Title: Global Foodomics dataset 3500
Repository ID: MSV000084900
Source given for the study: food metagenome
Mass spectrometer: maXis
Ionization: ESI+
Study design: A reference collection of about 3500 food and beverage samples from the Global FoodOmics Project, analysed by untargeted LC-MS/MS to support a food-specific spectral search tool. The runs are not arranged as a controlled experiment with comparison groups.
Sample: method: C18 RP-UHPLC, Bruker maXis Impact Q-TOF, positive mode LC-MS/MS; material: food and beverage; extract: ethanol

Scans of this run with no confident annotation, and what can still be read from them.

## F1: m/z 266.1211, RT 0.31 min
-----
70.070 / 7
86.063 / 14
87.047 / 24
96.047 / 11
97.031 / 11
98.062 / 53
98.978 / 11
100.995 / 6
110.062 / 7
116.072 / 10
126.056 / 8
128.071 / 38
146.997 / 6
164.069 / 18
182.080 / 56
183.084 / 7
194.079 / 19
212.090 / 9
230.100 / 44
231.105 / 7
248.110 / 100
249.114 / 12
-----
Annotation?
Best ion formula, uncertain: C10H20NO7+. A better scan would help confirm this.

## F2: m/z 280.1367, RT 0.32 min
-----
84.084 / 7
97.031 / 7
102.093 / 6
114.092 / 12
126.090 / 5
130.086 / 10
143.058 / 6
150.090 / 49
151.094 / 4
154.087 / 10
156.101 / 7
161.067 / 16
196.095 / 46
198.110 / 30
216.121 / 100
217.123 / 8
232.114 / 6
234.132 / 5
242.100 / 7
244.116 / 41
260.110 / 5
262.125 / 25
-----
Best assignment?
Ion C11H22NO7+, likely [M+H]+ of C11H21NO7; structure open. Likely class: Carboxylic acids and derivatives. Estimated probability 0.97.
Peak assignments: m/z 102.093 C5H12NO+; m/z 114.092 C6H12NO+; m/z 126.090 C7H12NO+; m/z 130.086 C6H12NO2+; m/z 150.090 C9H12NO+; m/z 154.087 C8H12NO2+; m/z 156.101 C8H14NO2+; m/z 234.132 C10H20NO5+; m/z 244.116 C11H18NO5+
Chance of each structure for C11H21NO7 [M+H]+: CC(C)C(NCC(=O)C(O)C(O)C(O)CO)C(=O)O: 22%; N-(1-Deoxy-1-fructosyl)valine, CC(C)C(NCC1(O)OC(CO)C(O)C1O)C(=O)O: 20%; N-(1-deoxy-fructopyranos-1-yl)-valine betaine, CC(C)C(NCC1(O)OCC(O)C(O)C1O)C(=O)O: 19%; CC(C)C(NC(C=O)C(O)C(O)C(O)CO)C(=O)O: 8%; something else: 31%

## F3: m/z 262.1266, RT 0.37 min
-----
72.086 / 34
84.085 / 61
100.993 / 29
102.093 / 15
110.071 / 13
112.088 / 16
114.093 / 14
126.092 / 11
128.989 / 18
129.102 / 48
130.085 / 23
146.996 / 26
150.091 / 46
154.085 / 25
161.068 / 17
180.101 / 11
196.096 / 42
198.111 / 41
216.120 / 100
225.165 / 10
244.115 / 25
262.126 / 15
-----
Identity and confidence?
Composition C11H20NO6+; not identified further. A better scan would help confirm this.

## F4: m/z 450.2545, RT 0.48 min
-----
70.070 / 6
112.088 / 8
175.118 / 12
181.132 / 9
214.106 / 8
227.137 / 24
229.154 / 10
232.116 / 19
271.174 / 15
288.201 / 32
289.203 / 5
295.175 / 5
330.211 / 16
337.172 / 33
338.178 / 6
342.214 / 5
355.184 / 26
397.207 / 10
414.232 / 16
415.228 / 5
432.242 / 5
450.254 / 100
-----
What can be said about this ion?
Best ion formula, uncertain: C18H36N5O8+. Estimated probability 0.68.
Peak assignments: m/z 175.118 C6H15N4O2+; m/z 229.154 C11H21N2O3+; m/z 232.116 C10H18NO5+; m/z 271.174 C12H23N4O3+; m/z 288.201 C12H26N5O3+; m/z 295.175 C13H27O7+; m/z 330.211 C14H28N5O4+; m/z 337.172 C12H25N4O7+; m/z 397.207 C18H29N4O6+; m/z 414.232 C18H32N5O6+; m/z 432.242 C18H34N5O7+; m/z 450.254 C18H36N5O8+ precursor

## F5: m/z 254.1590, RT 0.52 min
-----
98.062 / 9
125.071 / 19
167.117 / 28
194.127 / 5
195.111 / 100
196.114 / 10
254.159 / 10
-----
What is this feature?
[M+H]+ of C11H19N5O2; a weak lead is Verpacamide A, NC(N)=NCCCC1NC(=O)C2CCCN2C1=O or something close to it. Likely class: Carboxylic acids and derivatives. Estimated probability 0.59.
Peak assignments: m/z 98.062 C5H8NO+; m/z 125.071 C6H9N2O+; m/z 254.159 C11H20N5O2+ precursor
Chance of each structure for C11H19N5O2 [M+H]+: Verpacamide A, NC(N)=NCCCC1NC(=O)C2CCCN2C1=O: 59%; something else: 41%

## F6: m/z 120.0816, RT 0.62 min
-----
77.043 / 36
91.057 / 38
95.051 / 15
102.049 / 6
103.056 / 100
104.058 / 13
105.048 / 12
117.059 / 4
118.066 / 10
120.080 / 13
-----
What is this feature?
Composition C8H10N+; not identified further. A better scan would help confirm this.

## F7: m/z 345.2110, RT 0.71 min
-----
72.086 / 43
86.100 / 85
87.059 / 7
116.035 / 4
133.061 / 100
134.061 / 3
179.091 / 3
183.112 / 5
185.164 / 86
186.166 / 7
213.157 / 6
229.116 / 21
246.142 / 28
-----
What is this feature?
Ion C15H29N4O5+, likely [M+H]+ of C15H28N4O5; structure open. A better scan would help confirm this. Estimated probability 0.89.
Peak assignments: m/z 133.061 C4H9N2O3+; m/z 183.112 C9H15N2O2+; m/z 185.164 C10H21N2O+
Chance of each structure for C15H28N4O5 [M+H]+: Gln-Val-Val, CC(C)C(NC(=O)C(NC(=O)C(N)CCC(N)=O)C(C)C)C(=O)O: 32%; something else: 68%

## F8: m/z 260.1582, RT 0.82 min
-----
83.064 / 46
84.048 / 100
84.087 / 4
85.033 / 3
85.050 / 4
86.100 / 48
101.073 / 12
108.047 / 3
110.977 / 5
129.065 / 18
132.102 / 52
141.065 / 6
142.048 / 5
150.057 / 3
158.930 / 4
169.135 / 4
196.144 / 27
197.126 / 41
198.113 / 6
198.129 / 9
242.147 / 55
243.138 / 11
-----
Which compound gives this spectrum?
Composition C11H22N3O4+; not identified further. A better scan would help confirm this. Some main peaks are unassigned, so the spectrum may be mixed.

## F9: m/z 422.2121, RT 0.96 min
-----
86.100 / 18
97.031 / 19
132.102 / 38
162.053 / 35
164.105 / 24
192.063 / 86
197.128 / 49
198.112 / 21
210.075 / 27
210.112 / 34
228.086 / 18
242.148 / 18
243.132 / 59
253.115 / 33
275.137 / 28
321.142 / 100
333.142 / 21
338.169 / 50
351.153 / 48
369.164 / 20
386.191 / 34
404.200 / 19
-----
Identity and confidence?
Best ion formula, uncertain: C17H32N3O9+. This ion alone may not settle the call. Estimated probability 0.83.
Peak assignments: m/z 132.102 C6H14NO2+; m/z 197.128 C10H17N2O2+; m/z 198.112 C10H16NO3+; m/z 210.075 C10H12NO4+; m/z 210.112 C11H16NO3+; m/z 228.086 C10H14NO5+; m/z 242.148 C11H20N3O3+; m/z 243.132 C11H19N2O4+; m/z 369.164 C17H25N2O7+; m/z 386.191 C17H28N3O7+; m/z 404.200 C17H30N3O8+

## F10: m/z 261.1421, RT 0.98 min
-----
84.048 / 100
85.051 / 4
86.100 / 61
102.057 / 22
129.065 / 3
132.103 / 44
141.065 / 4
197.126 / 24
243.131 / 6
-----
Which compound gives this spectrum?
Composition C11H21N2O5+; not identified further. A better scan would help confirm this. Some main peaks are unassigned, so the spectrum may be mixed.

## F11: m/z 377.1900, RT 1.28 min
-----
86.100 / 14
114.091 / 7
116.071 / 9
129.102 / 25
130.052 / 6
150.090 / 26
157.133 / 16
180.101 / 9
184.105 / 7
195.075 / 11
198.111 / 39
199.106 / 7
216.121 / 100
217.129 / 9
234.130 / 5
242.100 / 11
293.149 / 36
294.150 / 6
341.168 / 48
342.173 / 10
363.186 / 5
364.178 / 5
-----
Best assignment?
Ion C16H29N2O8+, likely [M+H]+ of C16H28N2O8; structure open. Likely class: Carboxylic acids and derivatives. Estimated probability 0.89.
Peak assignments: m/z 114.091 C6H12NO+; m/z 116.071 C5H10NO2+; m/z 129.102 C6H13N2O+; m/z 150.090 C9H12NO+; m/z 157.133 C8H17N2O+; m/z 180.101 C10H14NO2+; m/z 198.111 C10H16NO3+; m/z 199.106 C9H15N2O3+; m/z 216.121 C10H18NO4+; m/z 293.149 C15H21N2O4+; m/z 341.168 C16H25N2O6+
Chance of each structure for C16H28N2O8 [M+H]+: CC(C)C(NCC(=O)C(O)C(O)C(O)CO)C(=O)N1CCCC1C(=O)O (in silico): 12%; something else: 88%

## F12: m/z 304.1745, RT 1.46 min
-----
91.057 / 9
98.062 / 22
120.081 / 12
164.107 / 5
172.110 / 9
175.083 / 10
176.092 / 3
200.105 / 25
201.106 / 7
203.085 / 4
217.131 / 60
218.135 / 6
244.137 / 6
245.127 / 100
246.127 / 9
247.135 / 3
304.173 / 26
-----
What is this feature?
Likely N=C(N)NCCCC1NC(=O)C(Cc2ccccc2)NC1=O or a close isomer (C15H21N5O2, [M+H]+). Likely class: Carboxylic acids and derivatives. Estimated probability 0.73.
Peak assignments: m/z 120.081 C8H10N+; m/z 164.107 C10H14NO+; m/z 172.110 C7H14N3O2+; m/z 245.127 C14H17N2O2+
Chance of each structure for C15H21N5O2 [M+H]+: N=C(N)NCCCC1NC(=O)C(Cc2ccccc2)NC1=O: 73%; something else: 27%

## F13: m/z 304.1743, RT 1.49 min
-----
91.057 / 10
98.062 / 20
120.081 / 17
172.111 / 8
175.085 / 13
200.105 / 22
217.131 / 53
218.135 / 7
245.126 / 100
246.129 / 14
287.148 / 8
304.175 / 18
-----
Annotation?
Likely N=C(N)NCCCC1NC(=O)C(Cc2ccccc2)NC1=O or a close isomer (C15H21N5O2, [M+H]+). Likely class: Carboxylic acids and derivatives. Estimated probability 0.75.
Peak assignments: m/z 98.062 C5H8NO+; m/z 120.081 C8H10N+; m/z 172.111 C12H14N+; m/z 287.148 C15H19N4O2+; m/z 304.175 C15H22N5O2+ precursor
Chance of each structure for C15H21N5O2 [M+H]+: N=C(N)NCCCC1NC(=O)C(Cc2ccccc2)NC1=O: 75%; something else: 25%

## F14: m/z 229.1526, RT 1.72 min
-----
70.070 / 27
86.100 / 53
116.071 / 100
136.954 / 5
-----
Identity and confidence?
Best ion formula, uncertain: C11H21N2O3+. Likely class: Carboxylic acids and derivatives. Estimated probability 0.68.
Peak assignments: m/z 116.071 C5H10NO2+
Chance of each structure for C11H20N2O3 [M+H]+: H-Ile-Pro-OH, CCC(C)C(N)C(=O)N1CCCC1C(=O)O: 25%; Leucylproline, CC(C)CC(N)C(=O)N1CCCC1C(=O)O: 6%; something else: 69%

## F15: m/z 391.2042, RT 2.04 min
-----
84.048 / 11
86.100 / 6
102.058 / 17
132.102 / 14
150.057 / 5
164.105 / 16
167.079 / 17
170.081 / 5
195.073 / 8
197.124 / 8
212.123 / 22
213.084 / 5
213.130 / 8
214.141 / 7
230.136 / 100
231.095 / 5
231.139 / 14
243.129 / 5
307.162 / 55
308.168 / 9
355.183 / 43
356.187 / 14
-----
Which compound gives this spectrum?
Ion C17H31N2O8+, likely [M+H]+ of C17H30N2O8; structure open.

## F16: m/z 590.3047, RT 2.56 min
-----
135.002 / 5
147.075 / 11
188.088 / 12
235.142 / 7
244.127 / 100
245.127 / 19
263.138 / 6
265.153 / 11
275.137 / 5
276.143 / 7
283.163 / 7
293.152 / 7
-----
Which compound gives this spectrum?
Best ion formula, uncertain: C25H44N5O11+. Estimated probability 0.75.
Peak assignments: m/z 135.002 C2H3N2O5+

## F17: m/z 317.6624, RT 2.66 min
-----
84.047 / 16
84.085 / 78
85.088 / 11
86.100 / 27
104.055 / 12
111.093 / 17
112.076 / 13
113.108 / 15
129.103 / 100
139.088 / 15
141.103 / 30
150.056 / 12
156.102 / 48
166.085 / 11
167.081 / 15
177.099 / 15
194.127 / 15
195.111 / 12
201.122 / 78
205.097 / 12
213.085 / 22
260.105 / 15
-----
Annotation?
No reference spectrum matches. No formula scored well. Fragments with one fitting formula: 113.108 C6H13N2+, 111.093 C6H11N2+.

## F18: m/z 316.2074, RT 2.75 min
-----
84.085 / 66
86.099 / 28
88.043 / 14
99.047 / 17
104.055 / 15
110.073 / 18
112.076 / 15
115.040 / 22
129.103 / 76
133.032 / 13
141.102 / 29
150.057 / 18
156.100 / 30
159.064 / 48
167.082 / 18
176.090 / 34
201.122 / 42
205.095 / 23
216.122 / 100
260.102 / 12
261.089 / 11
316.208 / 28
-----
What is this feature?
Best ion formula, uncertain: C16H30NO5+. A better scan would help confirm this. Some main peaks are unassigned, so the spectrum may be mixed.

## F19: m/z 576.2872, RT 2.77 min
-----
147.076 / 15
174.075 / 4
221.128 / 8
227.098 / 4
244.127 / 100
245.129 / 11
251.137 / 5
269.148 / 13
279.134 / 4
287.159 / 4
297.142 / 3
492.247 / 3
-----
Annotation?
Ion C24H42N5O11+, likely [M+H]+ of C24H41N5O11; structure open. Estimated probability 0.73.
Peak assignments: m/z 147.076 C5H11N2O3+; m/z 221.128 C12H17N2O2+; m/z 227.098 C5H15N4O6+; m/z 279.134 C14H19N2O4+

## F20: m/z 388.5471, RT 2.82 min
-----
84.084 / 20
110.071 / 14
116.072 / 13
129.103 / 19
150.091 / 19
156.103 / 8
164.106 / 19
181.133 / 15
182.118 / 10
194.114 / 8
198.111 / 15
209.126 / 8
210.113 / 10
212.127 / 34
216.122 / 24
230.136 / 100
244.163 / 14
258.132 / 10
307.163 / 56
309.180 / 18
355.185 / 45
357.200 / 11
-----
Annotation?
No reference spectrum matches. No formula scored well. Fragments with one fitting formula: 116.072 C5H10NO2+.

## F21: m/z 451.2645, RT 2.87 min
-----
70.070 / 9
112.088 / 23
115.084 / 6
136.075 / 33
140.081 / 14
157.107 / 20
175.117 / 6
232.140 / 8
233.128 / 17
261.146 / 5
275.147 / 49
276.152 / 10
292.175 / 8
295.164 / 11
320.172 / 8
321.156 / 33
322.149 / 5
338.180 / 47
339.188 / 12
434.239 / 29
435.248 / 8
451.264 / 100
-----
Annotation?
[M+H]+ of C21H34N6O5; a weak lead is Arg-Tyr-Ile, CCC(C)C(NC(=O)C(Cc1ccc(O)cc1)NC(=O)C(N)CCCN=C(N)N)C(=O)O or something close to it. Likely class: Polypeptides. Estimated probability 0.52.
Peak assignments: m/z 112.088 C5H10N3+; m/z 136.075 C8H10NO+; m/z 140.081 C6H10N3O+; m/z 157.107 C6H13N4O+; m/z 232.140 C8H18N5O3+; m/z 233.128 C13H17N2O2+; m/z 275.147 C9H19N6O4+; m/z 295.164 C15H23N2O4+; m/z 320.172 C15H22N5O3+; m/z 321.156 C15H21N4O4+; m/z 322.149 C14H20N5O4+; m/z 338.180 C15H24N5O4+; m/z 434.239 C21H32N5O5+; m/z 451.264 C21H35N6O5+ precursor

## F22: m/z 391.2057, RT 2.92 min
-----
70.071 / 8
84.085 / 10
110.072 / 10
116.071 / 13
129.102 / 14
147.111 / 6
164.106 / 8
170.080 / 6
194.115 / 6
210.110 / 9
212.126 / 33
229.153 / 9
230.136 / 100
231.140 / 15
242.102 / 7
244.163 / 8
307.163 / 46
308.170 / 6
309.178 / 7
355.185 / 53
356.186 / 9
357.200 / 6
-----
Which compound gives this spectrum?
Ion C17H31N2O8+, likely [M+H]+ of C17H30N2O8; structure open.
